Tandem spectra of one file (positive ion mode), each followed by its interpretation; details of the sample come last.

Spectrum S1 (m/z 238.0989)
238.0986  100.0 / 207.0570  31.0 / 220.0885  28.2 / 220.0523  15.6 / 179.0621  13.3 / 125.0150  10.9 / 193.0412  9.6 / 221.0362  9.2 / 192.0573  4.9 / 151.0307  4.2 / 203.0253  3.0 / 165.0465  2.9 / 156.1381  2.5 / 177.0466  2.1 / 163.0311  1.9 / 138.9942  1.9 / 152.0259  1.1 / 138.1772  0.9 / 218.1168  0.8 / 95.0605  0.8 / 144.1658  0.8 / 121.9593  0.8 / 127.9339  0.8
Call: Likely Ketamine, CNC1(c2ccccc2Cl)CCCCC1=O or a close isomer (C13H16ClNO, [M+H]+). Likely class: Benzene and substituted derivatives. (p = 0.84). RT = 4.9 min.
Assigned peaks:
- 125.0150 = C7H6Cl+
- 138.9942 = C7H4ClO+
- 151.0307 = C9H8Cl+
- 163.0311 = C10H8Cl+
- 165.0465 = C10H10Cl+
- 177.0466 = C11H10Cl+
- 179.0621 = C11H12Cl+
- 192.0573 = C11H11ClN+
- 193.0412 = C11H10ClO+
- 207.0570 = C12H12ClO+
- 220.0885 = C13H15ClN+
- 238.0986 = C13H17ClNO+ (precursor)
Structure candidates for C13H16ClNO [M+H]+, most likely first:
- Ketamine, CNC1(c2ccccc2Cl)CCCCC1=O, p=37%
- 1-(2-Chloro-N-methylbenzimidoyl)cyclopentanol, CN=C(c1ccccc1Cl)C1(O)CCCC1, p=10%
- 1-(2-chlorophenyl)-2-methyliminocyclohexan-1-ol, CN=C1CCCCC1(O)c1ccccc1Cl, p=5%
- other, p=48%

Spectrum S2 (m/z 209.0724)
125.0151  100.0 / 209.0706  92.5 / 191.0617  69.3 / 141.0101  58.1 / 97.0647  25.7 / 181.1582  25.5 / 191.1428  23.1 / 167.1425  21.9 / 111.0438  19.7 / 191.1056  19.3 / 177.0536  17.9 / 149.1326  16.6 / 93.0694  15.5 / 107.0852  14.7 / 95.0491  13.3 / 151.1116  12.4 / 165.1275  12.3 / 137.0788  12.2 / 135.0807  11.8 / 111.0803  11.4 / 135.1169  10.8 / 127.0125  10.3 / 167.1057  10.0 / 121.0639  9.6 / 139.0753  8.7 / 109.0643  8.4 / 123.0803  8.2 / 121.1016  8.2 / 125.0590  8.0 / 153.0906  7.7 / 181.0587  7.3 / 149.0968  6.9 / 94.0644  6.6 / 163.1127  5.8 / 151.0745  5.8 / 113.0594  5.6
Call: Best ion formula, uncertain: C12H14ClO+. This spectrum alone may not be enough to confirm it. (p = 0.79). RT = 5.4 min.
Assigned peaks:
- 93.0694 = C7H9+
- 95.0491 = C6H7O+
- 97.0647 = C6H9O+
- 107.0852 = C8H11+
- 109.0643 = C7H9O+
- 111.0803 = C7H11O+
- 121.0639 = C8H9O+
- 121.1016 = C9H13+
- 123.0803 = C8H11O+
- 125.0151 = C7H6Cl+
- 135.0807 = C9H11O+
- 141.0101 = C7H6ClO+
- 149.0968 = C10H13O+
- 191.0617 = C12H12Cl+
- 209.0706 = C12H14ClO+ (precursor)

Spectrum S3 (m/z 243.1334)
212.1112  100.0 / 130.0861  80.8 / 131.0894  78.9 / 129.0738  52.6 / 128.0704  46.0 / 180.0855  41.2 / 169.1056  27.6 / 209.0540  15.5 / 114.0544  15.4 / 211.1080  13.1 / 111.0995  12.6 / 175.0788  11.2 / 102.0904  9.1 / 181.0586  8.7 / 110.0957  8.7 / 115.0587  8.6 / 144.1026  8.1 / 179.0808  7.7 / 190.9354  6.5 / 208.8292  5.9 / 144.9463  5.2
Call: Best ion formula, uncertain: C11H19N2O4+. This scan alone may not settle the call. Some main peaks are unassigned, so the spectrum may be mixed. RT = 5.2 min

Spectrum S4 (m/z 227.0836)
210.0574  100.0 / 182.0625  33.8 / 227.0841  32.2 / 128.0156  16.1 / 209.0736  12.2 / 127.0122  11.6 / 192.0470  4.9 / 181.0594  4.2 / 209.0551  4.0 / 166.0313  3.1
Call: Reads as iron adduct ion (FeC9H19N2O+). (p = 0.84). RT = 5.7 min

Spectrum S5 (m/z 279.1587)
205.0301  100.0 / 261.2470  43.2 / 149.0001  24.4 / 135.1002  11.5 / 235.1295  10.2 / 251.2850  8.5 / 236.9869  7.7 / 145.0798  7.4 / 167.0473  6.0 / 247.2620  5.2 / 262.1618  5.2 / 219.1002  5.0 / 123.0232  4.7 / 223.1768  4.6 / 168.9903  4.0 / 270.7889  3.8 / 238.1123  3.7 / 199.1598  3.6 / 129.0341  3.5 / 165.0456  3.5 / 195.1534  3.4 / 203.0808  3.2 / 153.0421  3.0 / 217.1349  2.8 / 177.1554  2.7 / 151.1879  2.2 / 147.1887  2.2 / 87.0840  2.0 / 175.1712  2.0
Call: The ion is C16H23O4+. This scan alone may not settle the call. Some main peaks are unassigned, so the spectrum may be mixed. RT = 4.7 min

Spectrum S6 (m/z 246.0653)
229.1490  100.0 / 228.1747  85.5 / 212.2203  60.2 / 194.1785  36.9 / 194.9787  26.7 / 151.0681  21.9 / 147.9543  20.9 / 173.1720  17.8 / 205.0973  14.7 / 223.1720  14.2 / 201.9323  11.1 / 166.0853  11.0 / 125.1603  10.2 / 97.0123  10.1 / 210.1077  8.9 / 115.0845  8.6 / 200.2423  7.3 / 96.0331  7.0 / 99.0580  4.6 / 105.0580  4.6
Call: The ion is C12H14ClNNaO+. Another ion of the same compound would help confirm this. Some main peaks are unassigned, so the spectrum may be mixed. RT = 5.8 min

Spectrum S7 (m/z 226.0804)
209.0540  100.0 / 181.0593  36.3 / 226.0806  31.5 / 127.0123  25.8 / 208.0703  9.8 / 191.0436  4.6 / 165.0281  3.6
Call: Neutral losses: NH3 to 209.0540, CH3NO to 181.0593. Ranked ion formulas (unconfirmed): C7H13N3NaO4+ (94% of fragment height). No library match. RT = 6.2 min

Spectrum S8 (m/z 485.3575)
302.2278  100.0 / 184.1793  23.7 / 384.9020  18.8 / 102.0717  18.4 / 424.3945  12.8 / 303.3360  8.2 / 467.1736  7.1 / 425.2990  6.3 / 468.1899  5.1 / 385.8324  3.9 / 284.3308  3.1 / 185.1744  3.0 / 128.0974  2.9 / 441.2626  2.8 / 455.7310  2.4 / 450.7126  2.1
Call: The ion is C26H49N2O6+. This scan alone may not settle the call. Some main peaks are unassigned, so the spectrum may be mixed. RT = 5.4 min

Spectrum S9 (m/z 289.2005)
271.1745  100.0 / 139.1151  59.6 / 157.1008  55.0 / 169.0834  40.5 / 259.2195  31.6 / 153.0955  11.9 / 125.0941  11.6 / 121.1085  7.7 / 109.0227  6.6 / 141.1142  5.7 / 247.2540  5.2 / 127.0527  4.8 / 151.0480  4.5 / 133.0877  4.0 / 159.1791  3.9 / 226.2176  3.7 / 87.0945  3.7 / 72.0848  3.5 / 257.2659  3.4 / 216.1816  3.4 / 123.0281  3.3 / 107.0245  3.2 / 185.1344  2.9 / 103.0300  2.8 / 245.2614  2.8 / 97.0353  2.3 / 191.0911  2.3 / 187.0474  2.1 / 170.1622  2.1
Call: The ion is C15H29O5+. This scan alone may not settle the call. Some main peaks are unassigned, so the spectrum may be mixed. RT = 6.2 min

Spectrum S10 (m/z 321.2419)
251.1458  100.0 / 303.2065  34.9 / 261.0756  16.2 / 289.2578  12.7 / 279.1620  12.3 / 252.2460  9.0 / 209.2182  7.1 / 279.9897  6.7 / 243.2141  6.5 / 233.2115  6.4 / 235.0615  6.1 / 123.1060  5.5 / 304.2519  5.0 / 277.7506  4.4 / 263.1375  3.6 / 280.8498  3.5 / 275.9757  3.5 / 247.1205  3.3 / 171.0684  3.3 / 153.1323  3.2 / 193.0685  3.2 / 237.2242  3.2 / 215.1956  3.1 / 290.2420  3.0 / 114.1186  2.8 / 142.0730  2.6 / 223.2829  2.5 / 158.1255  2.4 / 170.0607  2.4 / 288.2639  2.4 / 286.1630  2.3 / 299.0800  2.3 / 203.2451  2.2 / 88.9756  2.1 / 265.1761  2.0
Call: Best ion formula, uncertain: C20H33O3+. This scan alone may not settle the call. Some main peaks are unassigned, so the spectrum may be mixed. RT = 6.0 min

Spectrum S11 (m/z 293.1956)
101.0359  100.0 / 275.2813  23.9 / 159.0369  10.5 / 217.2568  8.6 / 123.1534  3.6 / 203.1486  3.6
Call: Best ion formula, uncertain: C14H29O6+. This scan alone may not settle the call. Some main peaks are unassigned, so the spectrum may be mixed. RT = 5.3 min

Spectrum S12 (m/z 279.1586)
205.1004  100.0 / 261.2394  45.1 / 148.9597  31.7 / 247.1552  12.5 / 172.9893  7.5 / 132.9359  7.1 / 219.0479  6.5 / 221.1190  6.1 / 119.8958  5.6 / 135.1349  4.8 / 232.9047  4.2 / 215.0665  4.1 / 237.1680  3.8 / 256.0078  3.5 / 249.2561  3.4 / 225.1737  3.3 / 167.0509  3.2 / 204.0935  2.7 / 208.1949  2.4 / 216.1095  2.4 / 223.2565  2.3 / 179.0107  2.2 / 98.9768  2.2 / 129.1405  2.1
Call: Best ion formula, uncertain: C16H23O4+. RT = 5.7 min

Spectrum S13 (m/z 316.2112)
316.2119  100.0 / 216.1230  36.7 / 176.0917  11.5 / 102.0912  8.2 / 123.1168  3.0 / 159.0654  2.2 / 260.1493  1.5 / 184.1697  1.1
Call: [M+H]+ of C16H29NO5; best candidate, uncertain: COC(=O)CCC(=O)OCCN1C(C)(C)CC(O)CC1(C)C. (p = 0.64). RT = 4.9 min.
Assigned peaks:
- 102.0912 = C5H12NO+
- 123.1168 = C9H15+
- 159.0654 = C7H11O4+
- 176.0917 = C7H14NO4+
- 216.1230 = C10H18NO4+
- 260.1493 = C12H22NO5+
- 316.2119 = C16H30NO5+ (precursor)
Structure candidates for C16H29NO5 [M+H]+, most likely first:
- COC(=O)CCC(=O)OCCN1C(C)(C)CC(O)CC1(C)C, p=64%
- C=C(CC(=O)OC)OOCCN1C(C)(C)CC(O)CC1(C)C, p=6%
- COC(=O)CCC(=O)OCCN1C(C)(C)CCC(O)C1(C)C, p=3%
- other, p=27%

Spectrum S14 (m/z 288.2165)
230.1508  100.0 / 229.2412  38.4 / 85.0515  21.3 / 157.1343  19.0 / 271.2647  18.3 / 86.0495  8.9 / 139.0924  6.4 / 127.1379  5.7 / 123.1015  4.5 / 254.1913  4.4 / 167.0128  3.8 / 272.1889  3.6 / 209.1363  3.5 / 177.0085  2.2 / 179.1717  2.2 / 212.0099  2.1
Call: The ion is C15H30NO4+. This scan alone may not settle the call. (p = 0.93). RT = 4.7 min

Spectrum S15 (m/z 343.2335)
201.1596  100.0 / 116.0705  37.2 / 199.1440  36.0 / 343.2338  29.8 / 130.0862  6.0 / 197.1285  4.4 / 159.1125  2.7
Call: Ranked ion formulas (unconfirmed): C16H31N4O4+ (100% of fragment height). Top candidate: [M+H]+ of C16H30N4O4. Under C16H31N4O4+: fragment formulas: 201.1596 C10H21N2O2+, 199.1440 C10H19N2O2+, 197.1285 C10H17N2O2+, 130.0862 C6H12NO2+, 116.0705 C5H10NO2+. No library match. RT = 4.7 min

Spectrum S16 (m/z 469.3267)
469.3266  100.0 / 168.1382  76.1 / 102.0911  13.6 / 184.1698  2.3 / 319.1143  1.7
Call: Ranked ion formulas (unconfirmed): C25H45N2O6+ (93% of fragment height). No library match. RT = 5.8 min

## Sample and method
Source: Papio anubis
MS platform: LTQ Orbitrap Velos (Thermo Scientific)
Sample: material: fetal cardiac tissue
Data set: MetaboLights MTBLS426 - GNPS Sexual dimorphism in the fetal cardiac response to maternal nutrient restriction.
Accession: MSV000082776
